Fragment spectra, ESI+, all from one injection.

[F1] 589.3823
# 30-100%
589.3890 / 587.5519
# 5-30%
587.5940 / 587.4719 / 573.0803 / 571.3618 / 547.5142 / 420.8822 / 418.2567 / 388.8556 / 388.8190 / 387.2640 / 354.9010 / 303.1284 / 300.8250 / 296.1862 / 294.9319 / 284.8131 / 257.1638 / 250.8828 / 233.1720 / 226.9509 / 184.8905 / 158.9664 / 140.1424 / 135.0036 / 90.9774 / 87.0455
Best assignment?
Fragments with one fitting formula: 140.1424 C9H18N+. tR 561 s.

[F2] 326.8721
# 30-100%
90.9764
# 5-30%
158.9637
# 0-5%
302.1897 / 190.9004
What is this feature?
Likely inorganic or metal-containing ion. tR 565 s.

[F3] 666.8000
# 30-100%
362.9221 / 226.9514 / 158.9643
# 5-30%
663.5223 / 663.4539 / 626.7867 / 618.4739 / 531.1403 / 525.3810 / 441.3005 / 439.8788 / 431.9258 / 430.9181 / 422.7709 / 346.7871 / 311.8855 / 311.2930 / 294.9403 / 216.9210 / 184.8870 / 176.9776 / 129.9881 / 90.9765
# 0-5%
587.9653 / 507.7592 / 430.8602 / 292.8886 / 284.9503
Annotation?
Likely inorganic or metal-containing ion. tR 573 s.

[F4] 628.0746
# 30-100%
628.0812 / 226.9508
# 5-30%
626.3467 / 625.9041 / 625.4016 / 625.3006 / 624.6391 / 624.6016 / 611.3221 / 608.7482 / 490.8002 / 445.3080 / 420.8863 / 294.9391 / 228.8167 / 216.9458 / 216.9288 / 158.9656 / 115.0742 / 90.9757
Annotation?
Likely inorganic or metal-containing ion. tR 577 s.

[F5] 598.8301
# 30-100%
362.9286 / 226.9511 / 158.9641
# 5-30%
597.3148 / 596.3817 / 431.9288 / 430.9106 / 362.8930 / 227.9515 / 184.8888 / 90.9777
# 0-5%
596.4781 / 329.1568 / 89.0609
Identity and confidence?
Likely inorganic or metal-containing ion. tR 583 s.

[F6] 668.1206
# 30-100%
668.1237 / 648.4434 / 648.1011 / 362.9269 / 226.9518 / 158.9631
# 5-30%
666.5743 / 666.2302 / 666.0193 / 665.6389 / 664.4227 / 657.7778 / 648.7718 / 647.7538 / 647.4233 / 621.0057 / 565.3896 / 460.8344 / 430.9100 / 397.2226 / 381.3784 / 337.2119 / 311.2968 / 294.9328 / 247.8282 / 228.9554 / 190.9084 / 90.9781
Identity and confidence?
Likely inorganic or metal-containing ion. tR 589 s.

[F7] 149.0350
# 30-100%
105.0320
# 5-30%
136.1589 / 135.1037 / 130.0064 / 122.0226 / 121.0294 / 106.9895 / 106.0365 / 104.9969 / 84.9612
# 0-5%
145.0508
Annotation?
Tentative composition C7H5N2O2+. This spectrum alone may not be enough to confirm it. tR 762 s.

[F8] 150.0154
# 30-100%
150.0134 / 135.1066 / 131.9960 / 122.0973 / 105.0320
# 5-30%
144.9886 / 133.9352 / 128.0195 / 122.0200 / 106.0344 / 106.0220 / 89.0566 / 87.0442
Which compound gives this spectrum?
Losses from the precursor: CO to 122.0200. tR 776 s.

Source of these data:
Acquired on: maXis
This injection: run type: blank
Project: Danone fermentation study
Tags: fecal, fermentation, fermented foods
